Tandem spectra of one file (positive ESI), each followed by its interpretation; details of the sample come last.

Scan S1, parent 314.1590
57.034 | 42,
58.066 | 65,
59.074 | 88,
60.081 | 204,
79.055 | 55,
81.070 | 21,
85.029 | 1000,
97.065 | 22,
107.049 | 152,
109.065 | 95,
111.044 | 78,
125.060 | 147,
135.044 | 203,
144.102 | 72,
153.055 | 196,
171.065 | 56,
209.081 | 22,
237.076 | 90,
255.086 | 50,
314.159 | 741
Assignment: Tentatively the lipid CAR 8:3;O2 (C15H23NO6, [M+H]+). Observed at 92 s.

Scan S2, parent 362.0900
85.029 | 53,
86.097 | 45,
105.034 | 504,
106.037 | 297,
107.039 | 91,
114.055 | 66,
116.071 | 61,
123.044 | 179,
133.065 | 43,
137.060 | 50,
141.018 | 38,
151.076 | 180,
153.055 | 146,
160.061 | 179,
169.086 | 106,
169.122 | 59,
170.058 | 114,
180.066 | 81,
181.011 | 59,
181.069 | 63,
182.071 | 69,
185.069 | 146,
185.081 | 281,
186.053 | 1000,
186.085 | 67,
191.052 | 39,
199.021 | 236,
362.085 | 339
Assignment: Low-mass fragments fit 153.055 C8H9O3+, 123.044 C7H7O2+, 116.071 C5H10NO2+, 114.055 C5H8NO2+, 85.029 C4H5O2+. Candidate ion formulas, none certain: C16H17N3O5P+ (87% of fragment height). If right, neutral C16H16N3O5P, [M+H]+. Observed at 93 s.

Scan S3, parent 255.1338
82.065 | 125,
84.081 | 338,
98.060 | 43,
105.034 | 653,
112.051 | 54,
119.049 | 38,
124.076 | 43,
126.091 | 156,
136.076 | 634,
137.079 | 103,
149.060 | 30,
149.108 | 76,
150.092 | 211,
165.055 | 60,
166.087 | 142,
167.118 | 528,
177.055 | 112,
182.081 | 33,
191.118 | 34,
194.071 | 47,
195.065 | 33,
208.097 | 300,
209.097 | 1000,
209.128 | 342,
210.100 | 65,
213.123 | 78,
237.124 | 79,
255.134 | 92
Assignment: Losses from the precursor: CH2O2 to 209.128, C5H7NO3 to 126.091. C12H19N2O4+; most likely C12H18N2O4 as [M+H]+. No structure assigned. Likely class: Carboxylic acids and derivatives. Observed at 93 s.
Ranked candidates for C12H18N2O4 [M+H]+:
  CC#CC(=O)NCCCCC(NC(C)=O)C(=O)O (in silico), p=12%
  2-acetamido-6-(5-oxo-2H-pyrrol-1-yl)hexanoic acid, CC(=O)NC(CCCCN1CC=CC1=O)C(=O)O, p=9%
  other, p=79%

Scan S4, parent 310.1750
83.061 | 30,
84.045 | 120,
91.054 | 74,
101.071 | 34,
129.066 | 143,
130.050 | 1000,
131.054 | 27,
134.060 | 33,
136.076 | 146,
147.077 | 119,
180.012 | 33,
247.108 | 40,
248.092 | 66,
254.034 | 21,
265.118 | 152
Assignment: Losses from the precursor: C2H7N to 265.118. Tentative composition C15H24N3O4+. Likely class: Carboxylic acids and derivatives. Observed at 94 s.

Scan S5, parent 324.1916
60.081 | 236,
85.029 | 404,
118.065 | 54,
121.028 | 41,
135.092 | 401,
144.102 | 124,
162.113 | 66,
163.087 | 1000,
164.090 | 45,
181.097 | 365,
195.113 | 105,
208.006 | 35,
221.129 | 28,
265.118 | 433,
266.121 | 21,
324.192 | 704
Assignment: Losses from the precursor: C3H9N to 265.118. Tentative composition C16H26N3O4+. Observed at 96 s.

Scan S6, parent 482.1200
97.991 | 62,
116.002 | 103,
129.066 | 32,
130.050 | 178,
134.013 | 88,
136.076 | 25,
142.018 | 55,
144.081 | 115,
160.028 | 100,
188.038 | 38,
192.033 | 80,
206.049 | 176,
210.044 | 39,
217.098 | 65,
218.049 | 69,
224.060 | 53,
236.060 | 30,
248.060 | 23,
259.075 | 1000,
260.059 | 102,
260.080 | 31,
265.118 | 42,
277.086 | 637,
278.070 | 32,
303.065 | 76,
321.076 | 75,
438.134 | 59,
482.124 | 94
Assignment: Low-mass fragments fit 144.081 C10H10N+, 130.050 C5H8NO3+. Candidate ion formulas, none certain: C21H25NO10P+ (93% of fragment height). Observed at 96 s.

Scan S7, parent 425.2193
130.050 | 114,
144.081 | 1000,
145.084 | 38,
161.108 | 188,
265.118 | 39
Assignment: Low-mass fragments fit 161.108 C10H13N2+, 144.081 C10H10N+, 130.050 C5H8NO3+. Candidate ion formulas, none certain: C23H29N4O4+ (100% of fragment height). Observed at 97 s.

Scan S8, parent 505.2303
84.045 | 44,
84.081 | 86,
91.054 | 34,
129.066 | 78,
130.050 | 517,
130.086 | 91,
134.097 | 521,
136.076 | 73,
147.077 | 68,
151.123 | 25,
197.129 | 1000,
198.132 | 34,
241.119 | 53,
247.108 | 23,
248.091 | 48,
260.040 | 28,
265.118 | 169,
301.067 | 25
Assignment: Tentative composition C24H33N4O8+. This scan alone may not settle the call. Observed at 98 s.

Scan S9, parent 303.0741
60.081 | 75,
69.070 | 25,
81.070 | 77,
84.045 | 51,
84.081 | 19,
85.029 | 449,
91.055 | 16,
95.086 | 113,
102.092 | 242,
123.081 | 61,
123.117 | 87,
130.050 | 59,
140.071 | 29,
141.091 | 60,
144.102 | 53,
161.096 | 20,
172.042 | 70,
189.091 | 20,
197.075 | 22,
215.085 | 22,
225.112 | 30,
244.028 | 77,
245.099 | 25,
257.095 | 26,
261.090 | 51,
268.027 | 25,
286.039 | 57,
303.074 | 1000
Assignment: [M+K]+ of C13H16N2O4, probably Phenylacetylglutamine, NC(=O)CCC(NC(=O)Cc1ccccc1)C(=O)O. Likely class: Carboxylic acids and derivatives. Another ion of the same compound would help confirm this. Observed at 98 s.

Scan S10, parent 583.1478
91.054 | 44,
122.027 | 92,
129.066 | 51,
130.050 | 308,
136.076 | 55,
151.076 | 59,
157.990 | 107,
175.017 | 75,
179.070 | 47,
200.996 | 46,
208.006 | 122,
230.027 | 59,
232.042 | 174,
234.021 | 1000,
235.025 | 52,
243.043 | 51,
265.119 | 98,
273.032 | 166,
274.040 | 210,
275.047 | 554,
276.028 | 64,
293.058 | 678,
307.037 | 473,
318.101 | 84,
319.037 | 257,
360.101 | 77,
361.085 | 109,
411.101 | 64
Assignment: Low-mass fragments fit 136.076 C8H10NO+, 130.050 C5H8NO3+, 129.066 C5H9N2O2+. Observed at 99 s.

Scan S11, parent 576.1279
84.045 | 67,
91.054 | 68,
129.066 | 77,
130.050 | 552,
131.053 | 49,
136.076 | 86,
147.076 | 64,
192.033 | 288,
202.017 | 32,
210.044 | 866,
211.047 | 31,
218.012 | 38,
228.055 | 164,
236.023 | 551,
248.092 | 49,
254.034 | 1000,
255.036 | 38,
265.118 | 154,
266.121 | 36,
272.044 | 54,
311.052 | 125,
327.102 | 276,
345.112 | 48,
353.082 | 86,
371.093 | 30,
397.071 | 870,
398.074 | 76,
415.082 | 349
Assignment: Low-mass fragments fit 147.076 C5H11N2O3+, 130.050 C5H8NO3+, 129.066 C5H9N2O2+, 91.054 C7H7+, 84.045 C4H6NO+. Observed at 100 s.

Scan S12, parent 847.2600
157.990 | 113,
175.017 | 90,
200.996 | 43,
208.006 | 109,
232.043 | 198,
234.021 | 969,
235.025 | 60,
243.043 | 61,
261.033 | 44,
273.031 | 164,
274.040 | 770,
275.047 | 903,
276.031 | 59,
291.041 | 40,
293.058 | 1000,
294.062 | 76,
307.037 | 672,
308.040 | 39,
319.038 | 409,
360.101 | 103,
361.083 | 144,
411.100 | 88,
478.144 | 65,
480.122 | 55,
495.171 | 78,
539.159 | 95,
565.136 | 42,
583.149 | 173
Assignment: [2M+Na]+ of C15H20N6O8; best candidate, uncertain: N6-Threonylcarbamoyladenosine, CC(O)C(NC(=O)Nc1ncnc2c1ncn2C1OC(CO)C(O)C1O)C(=O)O. Likely class: Purine nucleosides. Another ion of the same compound would help confirm this. Observed at 100 s.

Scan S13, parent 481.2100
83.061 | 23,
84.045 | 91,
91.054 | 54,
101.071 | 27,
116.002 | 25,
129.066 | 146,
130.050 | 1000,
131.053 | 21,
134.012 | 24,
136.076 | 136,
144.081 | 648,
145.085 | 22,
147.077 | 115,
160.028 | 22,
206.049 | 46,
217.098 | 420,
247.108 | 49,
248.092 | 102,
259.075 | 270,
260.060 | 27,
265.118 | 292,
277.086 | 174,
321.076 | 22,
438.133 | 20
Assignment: Low-mass fragments fit 147.077 C5H11N2O3+, 144.081 C10H10N+, 136.076 C8H10NO+, 130.050 C5H8NO3+, 129.066 C5H9N2O2+. Observed at 100 s.

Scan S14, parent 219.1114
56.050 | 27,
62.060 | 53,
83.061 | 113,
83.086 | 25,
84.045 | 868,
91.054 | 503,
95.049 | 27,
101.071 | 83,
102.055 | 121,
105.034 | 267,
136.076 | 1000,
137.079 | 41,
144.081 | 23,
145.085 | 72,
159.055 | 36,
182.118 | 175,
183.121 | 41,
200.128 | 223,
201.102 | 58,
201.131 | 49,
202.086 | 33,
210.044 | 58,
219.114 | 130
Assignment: C12H15N2O2+; most likely C12H14N2O2 as [M+H]+. No structure assigned. Observed at 101 s.

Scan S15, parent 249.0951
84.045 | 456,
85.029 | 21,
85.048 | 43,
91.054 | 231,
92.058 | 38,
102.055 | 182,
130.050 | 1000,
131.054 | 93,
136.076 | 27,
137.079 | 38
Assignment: [M+H-H2O]+ of C13H15NO5; a weak lead is N-Phenylacetylglutamic acid, O=C(O)CCC(NC(=O)Cc1ccccc1)C(=O)O or something close to it. Likely class: Carboxylic acids and derivatives. What was isolated is the M+1 isotope of that ion. Observed at 101 s.

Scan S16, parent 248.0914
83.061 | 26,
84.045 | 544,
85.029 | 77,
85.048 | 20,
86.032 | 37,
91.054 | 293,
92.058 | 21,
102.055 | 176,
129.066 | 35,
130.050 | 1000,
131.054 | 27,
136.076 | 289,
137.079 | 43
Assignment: [M+H-H2O]+ of C13H15NO5; a weak lead is N-Phenylacetylglutamic acid, O=C(O)CCC(NC(=O)Cc1ccccc1)C(=O)O or something close to it. Likely class: Carboxylic acids and derivatives. Observed at 102 s.
Ranked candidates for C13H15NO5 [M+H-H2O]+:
  N-Phenylacetylglutamic acid, O=C(O)CCC(NC(=O)Cc1ccccc1)C(=O)O, p=45%
  other, p=55%

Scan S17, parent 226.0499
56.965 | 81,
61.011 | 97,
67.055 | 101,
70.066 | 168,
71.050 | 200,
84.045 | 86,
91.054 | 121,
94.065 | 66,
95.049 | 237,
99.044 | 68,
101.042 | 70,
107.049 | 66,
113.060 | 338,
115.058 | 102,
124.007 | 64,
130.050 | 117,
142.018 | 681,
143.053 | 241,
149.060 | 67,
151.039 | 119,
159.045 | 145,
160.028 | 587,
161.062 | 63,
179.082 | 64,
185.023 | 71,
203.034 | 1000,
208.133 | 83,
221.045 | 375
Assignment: Low-mass fragments fit 130.050 C5H8NO3+, 84.045 C4H6NO+, 71.050 C4H7O+, 70.066 C4H8N+, 67.055 C5H7+. Observed at 107 s.

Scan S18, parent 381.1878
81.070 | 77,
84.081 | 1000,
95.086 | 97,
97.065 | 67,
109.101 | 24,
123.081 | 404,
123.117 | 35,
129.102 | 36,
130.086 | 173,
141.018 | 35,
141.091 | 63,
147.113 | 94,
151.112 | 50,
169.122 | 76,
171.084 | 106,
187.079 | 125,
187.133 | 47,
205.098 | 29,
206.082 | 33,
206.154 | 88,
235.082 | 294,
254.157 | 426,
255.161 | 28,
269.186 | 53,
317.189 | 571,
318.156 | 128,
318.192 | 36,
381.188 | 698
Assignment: Low-mass fragments fit 147.113 C6H15N2O2+, 130.086 C6H12NO2+, 123.081 C8H11O+, 95.086 C7H11+, 84.081 C5H10N+. Candidate ion formulas, none certain: C16H33N2O4S2+ (100% of fragment height). Observed at 108 s.

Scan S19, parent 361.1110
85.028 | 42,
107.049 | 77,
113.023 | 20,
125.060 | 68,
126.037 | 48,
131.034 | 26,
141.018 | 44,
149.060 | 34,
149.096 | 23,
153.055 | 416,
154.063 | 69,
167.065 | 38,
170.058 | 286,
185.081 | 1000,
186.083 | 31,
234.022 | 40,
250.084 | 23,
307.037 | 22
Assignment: C15H21O10+; most likely C15H20O10 as [M+H]+. No structure assigned. This scan alone may not settle the call. Observed at 108 s.

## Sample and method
Organism: Homo sapiens
Acquired on: Q Exactive
Sample metadata: material: urine; extract: methanol; method: C18 positive ESI, Q Exactive; clinical group: healthy
Study: Amerindians UrbanizationGradient
Tags: feces, urine, skin, urban
Accession: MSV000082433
